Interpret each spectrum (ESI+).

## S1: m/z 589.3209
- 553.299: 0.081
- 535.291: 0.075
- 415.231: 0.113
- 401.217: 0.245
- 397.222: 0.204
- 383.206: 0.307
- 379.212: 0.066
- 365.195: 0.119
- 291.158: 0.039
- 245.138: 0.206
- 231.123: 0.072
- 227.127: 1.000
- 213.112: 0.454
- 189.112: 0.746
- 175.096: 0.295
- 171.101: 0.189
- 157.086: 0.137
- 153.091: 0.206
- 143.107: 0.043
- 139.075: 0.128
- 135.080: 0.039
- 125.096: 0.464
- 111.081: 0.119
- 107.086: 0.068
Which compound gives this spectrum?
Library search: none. No formula scored well. Fragments with one fitting formula: 125.096 C8H13O+, 111.081 C7H11O+, 107.086 C8H11+. Observed at 4.6 min.

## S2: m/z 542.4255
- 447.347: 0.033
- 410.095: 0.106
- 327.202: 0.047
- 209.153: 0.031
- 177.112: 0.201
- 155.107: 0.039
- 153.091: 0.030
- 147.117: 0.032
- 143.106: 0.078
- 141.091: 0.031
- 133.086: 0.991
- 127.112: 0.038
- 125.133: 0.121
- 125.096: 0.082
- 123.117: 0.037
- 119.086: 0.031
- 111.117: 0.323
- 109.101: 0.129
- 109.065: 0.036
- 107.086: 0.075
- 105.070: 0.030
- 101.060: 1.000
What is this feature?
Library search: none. No formula scored well. Fragments with one fitting formula: 133.086 C6H13O3+, 125.133 C9H17+, 111.117 C8H15+, 109.101 C8H13+, 107.086 C8H11+, 101.060 C5H9O2+. Possible markers: 133.086 (polyethylene glycol unit). Observed at 4.6 min.

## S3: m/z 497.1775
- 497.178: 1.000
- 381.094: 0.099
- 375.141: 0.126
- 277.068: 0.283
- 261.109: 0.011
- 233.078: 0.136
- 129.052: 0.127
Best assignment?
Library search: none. No formula scored well. Observed at 4.6 min.

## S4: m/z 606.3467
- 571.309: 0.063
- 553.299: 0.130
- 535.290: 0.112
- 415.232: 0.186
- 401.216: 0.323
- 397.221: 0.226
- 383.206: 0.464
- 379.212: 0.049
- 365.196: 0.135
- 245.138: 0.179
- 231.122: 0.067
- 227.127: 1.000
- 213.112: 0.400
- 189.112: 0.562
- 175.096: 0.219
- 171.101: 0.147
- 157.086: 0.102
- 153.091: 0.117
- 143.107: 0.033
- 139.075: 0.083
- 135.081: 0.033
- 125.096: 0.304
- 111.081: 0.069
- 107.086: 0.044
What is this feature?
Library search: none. No formula scored well. Fragments with one fitting formula: 171.101 C9H15O3+, 125.096 C8H13O+, 111.081 C7H11O+. Observed at 4.6 min.

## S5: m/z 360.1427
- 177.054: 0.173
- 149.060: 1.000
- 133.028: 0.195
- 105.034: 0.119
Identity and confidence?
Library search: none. No formula scored well. Observed at 4.6 min.

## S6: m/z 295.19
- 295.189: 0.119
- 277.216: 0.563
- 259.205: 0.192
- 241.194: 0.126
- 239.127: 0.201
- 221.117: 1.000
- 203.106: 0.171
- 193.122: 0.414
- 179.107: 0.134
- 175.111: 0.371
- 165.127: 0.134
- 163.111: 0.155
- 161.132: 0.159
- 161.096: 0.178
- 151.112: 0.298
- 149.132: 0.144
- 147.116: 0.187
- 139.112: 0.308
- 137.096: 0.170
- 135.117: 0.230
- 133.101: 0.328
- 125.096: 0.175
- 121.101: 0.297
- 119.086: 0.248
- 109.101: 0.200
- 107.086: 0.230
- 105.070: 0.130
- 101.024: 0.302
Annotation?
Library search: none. No formula scored well. Fragments with one fitting formula: 165.127 C11H17O+, 163.111 C11H15O+, 161.132 C12H17+, 151.112 C10H15O+, 149.132 C11H17+, 147.116 C11H15+, 139.112 C9H15O+, 137.096 C9H13O+, 135.117 C10H15+, 133.101 C10H13+, 125.096 C8H13O+, 121.101 C9H13+, 119.086 C9H11+, 109.101 C8H13+, 107.086 C8H11+, 105.070 C8H9+, 101.024 C4H5O3+. Observed at 4.6 min.

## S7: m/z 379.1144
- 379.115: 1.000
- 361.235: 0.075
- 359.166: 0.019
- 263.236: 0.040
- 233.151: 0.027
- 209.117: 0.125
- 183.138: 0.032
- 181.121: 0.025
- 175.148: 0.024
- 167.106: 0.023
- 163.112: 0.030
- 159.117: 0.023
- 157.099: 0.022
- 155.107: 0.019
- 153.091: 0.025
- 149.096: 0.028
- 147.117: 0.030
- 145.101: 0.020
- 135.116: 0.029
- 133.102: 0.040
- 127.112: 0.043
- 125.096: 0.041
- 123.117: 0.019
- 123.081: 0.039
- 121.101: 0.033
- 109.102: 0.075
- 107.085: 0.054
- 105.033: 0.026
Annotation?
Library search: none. No formula scored well. Fragments with one fitting formula: 163.112 C11H15O+, 159.117 C12H15+, 155.107 C9H15O2+, 153.091 C9H13O2+, 149.096 C10H13O+, 147.117 C11H15+, 145.101 C11H13+, 135.116 C10H15+, 133.102 C10H13+, 127.112 C8H15O+, 125.096 C8H13O+, 123.117 C9H15+, 123.081 C8H11O+, 121.101 C9H13+, 109.102 C8H13+, 107.085 C8H11+. Observed at 4.6 min.

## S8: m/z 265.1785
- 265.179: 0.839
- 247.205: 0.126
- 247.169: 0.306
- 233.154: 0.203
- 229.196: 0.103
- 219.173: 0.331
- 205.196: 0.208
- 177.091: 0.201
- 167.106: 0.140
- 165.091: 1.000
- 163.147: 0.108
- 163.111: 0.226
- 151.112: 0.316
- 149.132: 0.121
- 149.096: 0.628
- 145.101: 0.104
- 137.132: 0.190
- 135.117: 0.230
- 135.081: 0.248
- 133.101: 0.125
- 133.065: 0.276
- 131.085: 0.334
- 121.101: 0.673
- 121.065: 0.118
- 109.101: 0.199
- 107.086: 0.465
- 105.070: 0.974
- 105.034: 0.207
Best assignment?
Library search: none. No formula scored well. Fragments with one fitting formula: 163.147 C12H19+, 151.112 C10H15O+, 149.132 C11H17+, 145.101 C11H13+, 137.132 C10H17+, 135.117 C10H15+, 135.081 C9H11O+, 133.101 C10H13+, 131.085 C10H11+, 121.101 C9H13+, 121.065 C8H9O+, 109.101 C8H13+, 107.086 C8H11+, 105.070 C8H9+. Observed at 4.6 min.

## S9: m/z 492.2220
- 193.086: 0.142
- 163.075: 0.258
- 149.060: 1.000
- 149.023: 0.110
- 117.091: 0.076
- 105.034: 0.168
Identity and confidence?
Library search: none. No formula scored well. Fragments with one fitting formula: 117.091 C6H13O2+. Observed at 4.6 min.

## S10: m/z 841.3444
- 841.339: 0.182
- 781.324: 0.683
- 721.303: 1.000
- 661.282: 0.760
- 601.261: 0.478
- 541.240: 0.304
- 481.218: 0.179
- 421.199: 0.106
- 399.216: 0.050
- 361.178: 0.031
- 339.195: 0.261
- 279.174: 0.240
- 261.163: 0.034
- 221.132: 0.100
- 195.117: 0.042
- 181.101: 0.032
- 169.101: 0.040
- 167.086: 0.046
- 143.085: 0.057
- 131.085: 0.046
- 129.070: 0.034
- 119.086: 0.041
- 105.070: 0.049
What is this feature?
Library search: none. No formula scored well. Fragments with one fitting formula: 143.085 C11H11+. Observed at 4.6 min.

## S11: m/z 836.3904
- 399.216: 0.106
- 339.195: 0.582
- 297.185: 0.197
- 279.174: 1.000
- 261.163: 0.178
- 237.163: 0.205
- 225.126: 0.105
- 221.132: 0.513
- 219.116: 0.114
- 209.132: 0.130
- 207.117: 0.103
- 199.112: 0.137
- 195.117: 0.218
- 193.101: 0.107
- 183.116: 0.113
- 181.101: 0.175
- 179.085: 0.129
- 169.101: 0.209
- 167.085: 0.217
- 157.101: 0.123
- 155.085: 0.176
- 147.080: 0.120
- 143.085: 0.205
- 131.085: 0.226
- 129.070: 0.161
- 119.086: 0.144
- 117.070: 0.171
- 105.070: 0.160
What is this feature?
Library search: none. No formula scored well. Fragments with one fitting formula: 169.101 C13H13+, 157.101 C12H13+, 155.085 C12H11+, 143.085 C11H11+, 131.085 C10H11+, 129.070 C10H9+, 119.086 C9H11+, 117.070 C9H9+, 105.070 C8H9+. Observed at 4.6 min.

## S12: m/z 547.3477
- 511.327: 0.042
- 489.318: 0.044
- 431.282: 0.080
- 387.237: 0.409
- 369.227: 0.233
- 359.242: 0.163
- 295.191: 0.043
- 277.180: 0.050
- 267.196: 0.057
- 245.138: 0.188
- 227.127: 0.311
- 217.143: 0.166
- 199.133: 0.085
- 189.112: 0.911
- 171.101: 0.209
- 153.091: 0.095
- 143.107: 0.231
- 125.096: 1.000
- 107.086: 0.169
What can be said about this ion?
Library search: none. No formula scored well. Fragments with one fitting formula: 143.107 C8H15O2+, 125.096 C8H13O+, 107.086 C8H11+. Observed at 4.6 min.

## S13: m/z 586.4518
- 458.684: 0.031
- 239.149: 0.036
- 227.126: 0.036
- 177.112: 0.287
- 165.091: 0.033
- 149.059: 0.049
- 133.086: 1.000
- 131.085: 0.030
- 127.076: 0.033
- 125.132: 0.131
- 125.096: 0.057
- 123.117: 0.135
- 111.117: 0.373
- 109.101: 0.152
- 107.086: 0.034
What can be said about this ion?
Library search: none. No formula scored well. Fragments with one fitting formula: 133.086 C6H13O3+, 125.132 C9H17+, 123.117 C9H15+, 111.117 C8H15+, 109.101 C8H13+. Possible markers: 133.086 (polyethylene glycol unit). Observed at 4.6 min.

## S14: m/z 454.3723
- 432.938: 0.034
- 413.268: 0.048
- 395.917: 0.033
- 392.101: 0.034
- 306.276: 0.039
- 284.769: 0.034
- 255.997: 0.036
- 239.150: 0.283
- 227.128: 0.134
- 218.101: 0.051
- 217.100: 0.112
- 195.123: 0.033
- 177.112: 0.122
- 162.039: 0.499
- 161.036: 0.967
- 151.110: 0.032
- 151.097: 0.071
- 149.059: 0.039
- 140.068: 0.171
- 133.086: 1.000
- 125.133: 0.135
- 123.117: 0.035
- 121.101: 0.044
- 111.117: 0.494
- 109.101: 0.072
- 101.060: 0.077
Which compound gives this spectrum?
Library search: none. No formula scored well. Fragments with one fitting formula: 133.086 C6H13O3+, 125.133 C9H17+, 111.117 C8H15+, 109.101 C8H13+, 101.060 C5H9O2+. Possible markers: 133.086 (polyethylene glycol unit). Observed at 4.6 min.

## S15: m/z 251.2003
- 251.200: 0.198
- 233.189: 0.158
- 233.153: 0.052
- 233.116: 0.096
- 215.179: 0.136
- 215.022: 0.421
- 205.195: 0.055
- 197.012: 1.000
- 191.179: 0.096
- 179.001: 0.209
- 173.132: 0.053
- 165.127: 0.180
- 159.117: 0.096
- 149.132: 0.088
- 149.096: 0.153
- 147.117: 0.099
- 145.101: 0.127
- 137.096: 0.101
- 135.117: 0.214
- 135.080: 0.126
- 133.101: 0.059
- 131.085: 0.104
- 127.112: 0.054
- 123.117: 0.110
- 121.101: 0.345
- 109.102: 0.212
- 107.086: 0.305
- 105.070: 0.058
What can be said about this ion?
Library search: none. No formula scored well. Fragments with one fitting formula: 149.132 C11H17+, 149.096 C10H13O+, 147.117 C11H15+, 137.096 C9H13O+, 135.117 C10H15+, 135.080 C9H11O+, 133.101 C10H13+, 127.112 C8H15O+, 123.117 C9H15+, 121.101 C9H13+, 109.102 C8H13+, 107.086 C8H11+, 105.070 C8H9+. Observed at 4.6 min.

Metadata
Organisms in the study include: Homo sapiens, Felis catus
Acquired on: qExactive
This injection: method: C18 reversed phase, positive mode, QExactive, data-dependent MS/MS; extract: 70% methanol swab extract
Dataset: Fermentation Festival Samples GNPS
